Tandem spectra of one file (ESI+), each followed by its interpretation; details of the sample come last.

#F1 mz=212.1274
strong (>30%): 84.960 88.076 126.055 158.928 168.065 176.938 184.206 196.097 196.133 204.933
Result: Best ion formula, uncertain: C11H18NO3+. Much of the strong signal is not assigned to this ion. Elutes at 396 s.

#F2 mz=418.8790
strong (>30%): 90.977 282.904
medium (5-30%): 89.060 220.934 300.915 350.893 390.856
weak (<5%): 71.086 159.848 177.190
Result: Likely inorganic or metal-containing ion. Elutes at 399 s.

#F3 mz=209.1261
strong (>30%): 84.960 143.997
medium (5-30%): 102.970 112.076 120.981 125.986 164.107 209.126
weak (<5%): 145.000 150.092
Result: Best ion formula, uncertain: C9H18N2NaO2+. Another ion of the same compound would help confirm this. Much of the strong signal is not assigned to this ion. Elutes at 400 s.

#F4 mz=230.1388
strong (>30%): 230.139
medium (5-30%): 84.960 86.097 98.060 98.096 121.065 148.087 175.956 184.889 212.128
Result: Best ion formula, uncertain: C11H20NO4+. Elutes at 411 s.
Peak formulas, by exact mass: 86.097 C5H12N+ (C6H8O4 lost); 98.060 C5H8NO+ (C6H12O3 lost); 98.096 C6H12N+ (C5H8O4 lost); 121.065 C8H9O+ (C3H11NO3 lost); 212.128 C11H18NO3+ (H2O lost); 230.139 precursor

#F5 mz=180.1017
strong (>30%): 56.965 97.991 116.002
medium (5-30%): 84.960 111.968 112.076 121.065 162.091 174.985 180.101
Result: Likely formula C10H13NO2 ([M+H]+, ion C10H14NO2+). Much of the strong signal is not assigned to this ion. Elutes at 386 s.

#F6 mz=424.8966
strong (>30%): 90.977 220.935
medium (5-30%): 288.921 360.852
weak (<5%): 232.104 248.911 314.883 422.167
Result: Likely inorganic or metal-containing ion. A better scan would help confirm this. Elutes at 407 s.

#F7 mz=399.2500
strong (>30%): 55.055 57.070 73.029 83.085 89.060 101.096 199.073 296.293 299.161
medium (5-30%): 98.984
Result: [M+H]+ of C18H39O7P; best candidate, uncertain: Tri(butoxyethyl)phosphate, CCCCOCCOP(=O)(OCCOCCCC)OCCOCCCC. Elutes at 381 s.
Ranked candidates for C18H39O7P [M+H]+: Tri(butoxyethyl)phosphate, CCCCOCCOP(=O)(OCCOCCCC)OCCOCCCC (0.56); other (0.44)
Peak formulas, by exact mass: 55.055 C4H7+; 57.070 C4H9+; 73.029 C3H5O2+; 83.085 C6H11+; 89.060 C4H9O2+; 98.984 H4O4P+; 101.096 C6H13O+; 199.073 C6H16O5P+; 299.161 C12H28O6P+ (C6H12O lost)

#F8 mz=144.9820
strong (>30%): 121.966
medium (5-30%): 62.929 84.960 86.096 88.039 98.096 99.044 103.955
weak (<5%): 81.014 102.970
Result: Likely inorganic or metal-containing ion. Elutes at 399 s.

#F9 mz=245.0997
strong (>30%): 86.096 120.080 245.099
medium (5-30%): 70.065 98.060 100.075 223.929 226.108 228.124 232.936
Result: Fragments with one fitting formula: 120.080 C8H10N+, 86.096 C5H12N+, 70.065 C4H8N+. Elutes at 385 s.

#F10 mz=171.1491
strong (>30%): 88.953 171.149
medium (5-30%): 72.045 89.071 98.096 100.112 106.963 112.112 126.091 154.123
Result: Best ion formula, uncertain: C9H19N2O+. Elutes at 411 s.
Peak formulas, by exact mass: 72.045 C3H6NO+ (C6H13N lost); 89.071 C3H9N2O+ (C6H10 lost); 98.096 C6H12N+ (C3H7NO lost); 100.112 C6H14N+ (C3H5NO lost); 112.112 C7H14N+ (C2H5NO lost); 126.091 C7H12NO+ (C2H7N lost); 154.123 C9H16NO+ (NH3 lost); 171.149 precursor

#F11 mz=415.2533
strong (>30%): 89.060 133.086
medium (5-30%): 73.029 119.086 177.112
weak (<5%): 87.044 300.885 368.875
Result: [M+H]+ of C18H38O10; best candidate, uncertain: Nonaethylene glycol, OCCOCCOCCOCCOCCOCCOCCOCCOCCO. Elutes at 407 s.
Ranked candidates for C18H38O10 [M+H]+: Nonaethylene glycol, OCCOCCOCCOCCOCCOCCOCCOCCOCCO (0.54); other (0.46)
Peak formulas, by exact mass: 73.029 C3H5O2+; 89.060 C4H9O2+; 119.086 C9H11+; 133.086 C6H13O3+; 177.112 C8H17O4+

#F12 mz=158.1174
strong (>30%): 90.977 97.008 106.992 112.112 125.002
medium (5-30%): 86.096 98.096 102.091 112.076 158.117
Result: Likely formula C8H15NO2 ([M+H]+, ion C8H16NO2+). Much of the strong signal is not assigned to this ion. Elutes at 388 s.

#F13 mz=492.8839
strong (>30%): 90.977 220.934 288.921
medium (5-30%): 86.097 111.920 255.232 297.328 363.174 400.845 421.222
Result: Likely inorganic or metal-containing ion. Elutes at 407 s.

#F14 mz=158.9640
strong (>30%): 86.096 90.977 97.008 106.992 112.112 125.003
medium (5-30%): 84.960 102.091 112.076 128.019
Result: Unknown. Elutes at 386 s.

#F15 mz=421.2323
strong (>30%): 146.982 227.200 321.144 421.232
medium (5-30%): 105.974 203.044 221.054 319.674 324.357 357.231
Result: [M+Na]+ of C18H39O7P; best candidate, uncertain: Tri(butoxyethyl)phosphate, CCCCOCCOP(=O)(OCCOCCCC)OCCOCCCC. Elutes at 382 s.
Ranked candidates for C18H39O7P [M+Na]+: Tri(butoxyethyl)phosphate, CCCCOCCOP(=O)(OCCOCCCC)OCCOCCCC (0.69); tris[2-(2-methylpropoxy)ethyl] phosphate, CC(C)COCCOP(=O)(OCCOCC(C)C)OCCOCC(C)C (0.09); tris[1-(2-methylpropoxy)ethyl] phosphate, CC(C)COC(C)OP(=O)(OC(C)OCC(C)C)OC(C)OCC(C)C (0.07); tris[2-[(2-methylpropan-2-yl)oxy]ethyl] phosphate, CC(C)(C)OCCOP(=O)(OCCOC(C)(C)C)OCCOC(C)(C)C (0.04); other (0.11)
Peak formulas, by exact mass: 146.982 C2H5NaO4P+; 203.044 C6H13NaO4P+; 221.054 C6H15NaO5P+; 227.200 C14H27O2+ (C4H12NaO5P lost); 321.144 C12H27NaO6P+ (C6H12O lost); 421.232 precursor

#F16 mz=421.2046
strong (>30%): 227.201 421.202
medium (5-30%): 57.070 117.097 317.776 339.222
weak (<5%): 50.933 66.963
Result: Likely formula C17H34O10 ([M+Na]+, ion C17H34NaO10+). Another ion of the same compound would help confirm this. Elutes at 405 s.
Peak formulas, by exact mass: 57.070 C4H9+; 227.201 C14H27O2+ (C3H7NaO8 lost); 421.202 precursor

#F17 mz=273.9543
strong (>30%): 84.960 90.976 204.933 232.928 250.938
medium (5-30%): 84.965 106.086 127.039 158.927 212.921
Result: Likely inorganic or metal-containing ion. Elutes at 409 s.

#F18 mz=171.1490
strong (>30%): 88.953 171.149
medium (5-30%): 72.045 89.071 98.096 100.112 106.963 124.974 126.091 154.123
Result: Best ion formula, uncertain: C9H19N2O+. Much of the strong signal is not assigned to this ion. Elutes at 381 s.

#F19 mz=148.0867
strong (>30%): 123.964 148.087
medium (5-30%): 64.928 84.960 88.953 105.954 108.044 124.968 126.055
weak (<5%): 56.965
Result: Best ion formula, uncertain: C8H10N3+. The call may need more than this one scan. Much of the strong signal is not assigned to this ion. Elutes at 381 s.

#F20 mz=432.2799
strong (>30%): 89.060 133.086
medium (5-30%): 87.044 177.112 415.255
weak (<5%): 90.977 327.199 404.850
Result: [M+NH4]+ of C18H38O10, probably Nonaethylene glycol, OCCOCCOCCOCCOCCOCCOCCOCCOCCO. Elutes at 398 s.
Ranked candidates for C18H38O10 [M+NH4]+: Nonaethylene glycol, OCCOCCOCCOCCOCCOCCOCCOCCOCCO (0.88); other (0.12)
Peak formulas, by exact mass: 87.044 C4H7O2+; 89.060 C4H9O2+ (piece *CCOCCO); 133.086 C6H13O3+ (piece *CCOCCOCCO); 177.112 C8H17O4+ (piece *CCOCCOCCOCCO); 415.255 C18H39O10+ (NH3 lost)

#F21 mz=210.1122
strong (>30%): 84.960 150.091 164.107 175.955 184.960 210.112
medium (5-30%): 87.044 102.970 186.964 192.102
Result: Best ion formula, uncertain: C11H16NO3+. Elutes at 393 s.

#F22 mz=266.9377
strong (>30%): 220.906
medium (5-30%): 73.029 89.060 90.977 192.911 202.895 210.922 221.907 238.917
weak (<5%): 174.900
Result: Likely inorganic or metal-containing ion. Elutes at 406 s.

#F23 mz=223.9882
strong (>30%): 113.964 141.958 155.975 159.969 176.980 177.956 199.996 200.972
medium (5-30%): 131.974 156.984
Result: Likely inorganic or metal-containing ion. Elutes at 400 s.

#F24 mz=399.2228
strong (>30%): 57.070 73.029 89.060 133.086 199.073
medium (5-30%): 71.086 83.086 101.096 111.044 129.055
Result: Best ion formula, uncertain: C17H35O10+. Elutes at 387 s.
Ranked candidates for C17H34O10 [M+H]+: O=C(O)CCOCCOCCOCCOCCOCCOCCOCCO (0.36); other (0.64)
Peak formulas, by exact mass: 57.070 C4H9+; 71.086 C5H11+; 73.029 C3H5O2+; 83.086 C6H11+; 89.060 C4H9O2+; 101.096 C6H13O+; 111.044 C6H7O2+; 129.055 C6H9O3+; 133.086 C6H13O3+

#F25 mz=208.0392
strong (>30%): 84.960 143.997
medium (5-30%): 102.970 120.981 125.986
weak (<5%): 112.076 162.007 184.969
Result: Likely calcium adduct ion: CaC7H10N3O2+. Elutes at 393 s.

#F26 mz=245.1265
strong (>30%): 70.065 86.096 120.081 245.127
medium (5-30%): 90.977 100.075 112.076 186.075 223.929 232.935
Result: Fragments with one fitting formula: 120.081 C8H10N+, 112.076 C6H10NO+, 86.096 C5H12N+, 70.065 C4H8N+. Elutes at 394 s.

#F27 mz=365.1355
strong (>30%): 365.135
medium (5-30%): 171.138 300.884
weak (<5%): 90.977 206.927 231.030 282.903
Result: Ion formula C20H22NaO5+; adduct and structure open. A better scan would help confirm this. Elutes at 383 s.

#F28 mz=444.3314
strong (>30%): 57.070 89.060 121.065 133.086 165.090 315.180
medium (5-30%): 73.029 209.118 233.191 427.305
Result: [M+NH4]+ of C24H42O6, probably CC(C)(C)CC(C)(C)c1ccc(OCCOCCOCCOCCOCCO)cc1. Elutes at 380 s.
Ranked candidates for C24H42O6 [M+NH4]+: CC(C)(C)CC(C)(C)c1ccc(OCCOCCOCCOCCOCCO)cc1 (0.76); other (0.24)
Peak formulas, by exact mass: 57.070 C4H9+ (piece *C(C)(C)C); 73.029 C3H5O2+; 121.065 C8H9O+; 165.090 C10H13O2+; 209.118 C12H17O3+; 233.191 C16H25O+ (piece *CCOc1ccc(C(C)(C)CC(C)(C)C)cc1); 315.180 C16H27O6+ (piece *c1ccc(OCCOCCOCCOCCOCCO)cc1); 427.305 C24H43O6+ (NH3 lost)

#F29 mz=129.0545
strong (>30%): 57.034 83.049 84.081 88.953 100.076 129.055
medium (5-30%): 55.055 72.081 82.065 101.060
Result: Losses from the precursor: CO to 101.060, CH2O2 to 83.049, C2H2O3 to 55.055. Fragments with one fitting formula: 101.060 C5H9O2+, 83.049 C5H7O+, 57.034 C3H5O+, 55.055 C4H7+. Elutes at 389 s.

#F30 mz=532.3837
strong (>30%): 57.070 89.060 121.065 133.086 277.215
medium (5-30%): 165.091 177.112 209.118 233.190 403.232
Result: [M+NH4]+ of C28H50O8, probably CC(C)(C)CC(C)(C)c1ccc(OCCOCCOCCOCCOCCOCCOCCO)cc1. Likely class: Benzene and substituted derivatives. Elutes at 379 s.
Ranked candidates for C28H50O8 [M+NH4]+: CC(C)(C)CC(C)(C)c1ccc(OCCOCCOCCOCCOCCOCCOCCO)cc1 (0.78); other (0.22)
Peak formulas, by exact mass: 57.070 C4H9+ (piece *C(C)(C)C); 121.065 C8H9O+; 165.091 C10H13O2+; 209.118 C12H17O3+; 233.190 C16H25O+ (piece *CCOc1ccc(C(C)(C)CC(C)(C)C)cc1); 277.215 C18H29O2+ (piece *CCOCCOc1ccc(C(C)(C)CC(C)(C)C)cc1); 403.232 C20H35O8+ (piece *c1ccc(OCCOCCOCCOCCOCCOCCOCCO)cc1)

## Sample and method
Mass spectrometer: Q Exactive
Study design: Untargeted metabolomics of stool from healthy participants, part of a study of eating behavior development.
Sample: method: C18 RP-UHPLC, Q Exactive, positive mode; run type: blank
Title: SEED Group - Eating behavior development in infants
Tags: Metabolomics
Repository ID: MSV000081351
